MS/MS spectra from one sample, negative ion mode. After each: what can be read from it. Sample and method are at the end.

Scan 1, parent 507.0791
strong (>30%): 125.0238 [C6H5O3-] 169.0139 [C7H5O5-] 313.9716 328.9947 344.0180 507.0757 [C22H19O14- precursor]
medium (5-30%): 168.0057 269.9811 270.9893 285.0053 285.9769 298.9839 300.9994 313.0005 313.0572 [C13H13O9- loss of C9H6O5] 314.0056 314.9777 330.0002 331.0676 345.0246 [C16H9O9- loss of C6H10O5] 477.0693 [C21H17O13- loss of CH2O]
weak (<5%): 123.0080
ID: Best ion formula, uncertain: C22H19O14-. Confidence 0.83. Energy setting: 27.5.

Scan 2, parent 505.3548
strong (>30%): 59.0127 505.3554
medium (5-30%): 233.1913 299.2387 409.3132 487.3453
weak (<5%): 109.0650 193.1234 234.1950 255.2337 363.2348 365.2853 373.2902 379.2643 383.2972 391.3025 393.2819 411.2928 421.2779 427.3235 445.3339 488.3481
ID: Best ion formula, uncertain: C30H49O6-. Energy setting: 27.5.

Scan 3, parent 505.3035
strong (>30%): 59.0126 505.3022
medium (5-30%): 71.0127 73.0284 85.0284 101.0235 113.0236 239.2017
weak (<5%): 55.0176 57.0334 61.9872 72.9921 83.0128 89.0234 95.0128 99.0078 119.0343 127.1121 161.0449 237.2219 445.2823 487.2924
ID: Formula candidates: C26H41N4O6- 0.23. Energy setting: 27.5.

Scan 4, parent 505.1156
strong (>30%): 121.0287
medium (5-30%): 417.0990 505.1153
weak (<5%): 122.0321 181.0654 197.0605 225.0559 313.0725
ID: Formula candidates: C28H17N4O6- 0.13. Energy setting: 27.5.

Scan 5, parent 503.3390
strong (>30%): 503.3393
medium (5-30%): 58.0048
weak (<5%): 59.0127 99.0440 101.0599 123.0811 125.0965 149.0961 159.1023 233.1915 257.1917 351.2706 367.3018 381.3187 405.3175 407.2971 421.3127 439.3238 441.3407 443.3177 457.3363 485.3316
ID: Precursor loses C2H4O2 to 443.3177, CH2O2 + H2O to 439.3238. Energy setting: 27.5.

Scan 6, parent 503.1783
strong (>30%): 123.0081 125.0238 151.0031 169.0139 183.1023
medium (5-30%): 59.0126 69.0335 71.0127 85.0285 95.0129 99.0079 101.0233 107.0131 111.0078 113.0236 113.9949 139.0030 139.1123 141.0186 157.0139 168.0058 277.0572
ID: Formula candidates: C23H27N4O9- 0.13. Energy setting: 27.5.

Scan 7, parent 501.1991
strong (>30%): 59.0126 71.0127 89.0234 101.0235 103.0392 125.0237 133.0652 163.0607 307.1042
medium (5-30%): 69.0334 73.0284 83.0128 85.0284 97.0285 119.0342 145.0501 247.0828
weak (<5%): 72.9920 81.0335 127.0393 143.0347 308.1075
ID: Formula candidates: C24H29N4O8- 0.12. Energy setting: 27.5.

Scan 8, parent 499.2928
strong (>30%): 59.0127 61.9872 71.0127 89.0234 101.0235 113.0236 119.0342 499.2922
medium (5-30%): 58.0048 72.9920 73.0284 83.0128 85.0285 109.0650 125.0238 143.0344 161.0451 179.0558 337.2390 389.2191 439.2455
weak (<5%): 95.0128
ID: Formula candidates: C27H39N4O5- 0.11. Energy setting: 27.5.

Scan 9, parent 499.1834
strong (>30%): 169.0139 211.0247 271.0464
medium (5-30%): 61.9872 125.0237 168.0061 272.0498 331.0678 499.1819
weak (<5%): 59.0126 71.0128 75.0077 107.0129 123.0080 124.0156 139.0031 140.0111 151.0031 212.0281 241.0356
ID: Formula candidates: C24H27N4O8- 0.12. Energy setting: 27.5.

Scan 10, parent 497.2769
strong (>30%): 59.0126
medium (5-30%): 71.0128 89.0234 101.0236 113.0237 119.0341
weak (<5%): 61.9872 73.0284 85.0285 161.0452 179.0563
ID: Formula candidates: C27H37N4O5- 0.18. Energy setting: 27.5.

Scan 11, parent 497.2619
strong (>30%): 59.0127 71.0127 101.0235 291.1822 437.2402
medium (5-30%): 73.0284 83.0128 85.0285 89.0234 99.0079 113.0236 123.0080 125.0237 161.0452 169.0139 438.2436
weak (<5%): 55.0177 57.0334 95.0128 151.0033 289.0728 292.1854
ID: Precursor loses C2H4O2 to 437.2402. Formula candidates: C23H37N4O8- 0.14. Energy setting: 27.5.

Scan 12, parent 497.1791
strong (>30%): 122.0604 [C7H8NO-] 124.0760 [C7H10NO-] 148.0398 [C8H6NO2-] 227.1191 [C14H15N2O-] 255.1143 [C15H15N2O2-] 273.1252 [C15H17N2O3-] 317.1148 [C16H17N2O5- loss of C6H12O6] 335.1253 [C16H19N2O6- loss of C6H10O5] 479.1682 [C22H27N2O10- loss of H2O] 497.1789 [C22H29N2O11- precursor]
medium (5-30%): 150.0555 [C8H8NO2-] 168.0661 [C8H10NO3-] 169.0138 [C7H5O5-] 212.0944 215.1190 [C13H15N2O-] 225.0671 [C13H9N2O2-] 240.0906 [C14H12N2O2-•] 243.1141 [C14H15N2O2-] 291.1355 [C15H19N2O4-] 299.1041 [C16H15N2O4- loss of C6H14O7] 316.1076 [C16H16N2O5-•] 480.1722
ID: C22H29N2O11-; most likely C22H30N2O11 as [M-H]-. No structure assigned. Confidence 0.81. Energy setting: 27.5.

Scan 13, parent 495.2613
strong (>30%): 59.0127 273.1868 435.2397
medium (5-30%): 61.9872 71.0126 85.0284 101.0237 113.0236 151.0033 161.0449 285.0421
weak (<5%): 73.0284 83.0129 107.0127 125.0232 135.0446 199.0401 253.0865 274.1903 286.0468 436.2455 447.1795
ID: Precursor loses C2H4O2 to 435.2397. Formula candidates: C27H35N4O5- 0.18. Energy setting: 27.5.

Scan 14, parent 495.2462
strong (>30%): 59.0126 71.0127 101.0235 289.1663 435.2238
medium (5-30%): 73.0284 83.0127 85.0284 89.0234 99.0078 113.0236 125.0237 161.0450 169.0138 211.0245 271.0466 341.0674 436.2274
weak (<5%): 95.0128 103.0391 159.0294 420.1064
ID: Formula candidates: C23H35N4O8- 0.13. Energy setting: 27.5.

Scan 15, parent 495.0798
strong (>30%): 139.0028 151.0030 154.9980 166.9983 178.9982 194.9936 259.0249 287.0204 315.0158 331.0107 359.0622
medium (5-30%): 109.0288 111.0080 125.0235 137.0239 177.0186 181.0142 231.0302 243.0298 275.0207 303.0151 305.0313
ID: Precursor loses C6H12O6 to 315.0158. Energy setting: 27.5.

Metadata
Study organism: Vernicia fordii
Mass spectrometer: Q Exactive
Title: Reference metabolome of Vernicia fordii, several tissues, redundant spectra removed
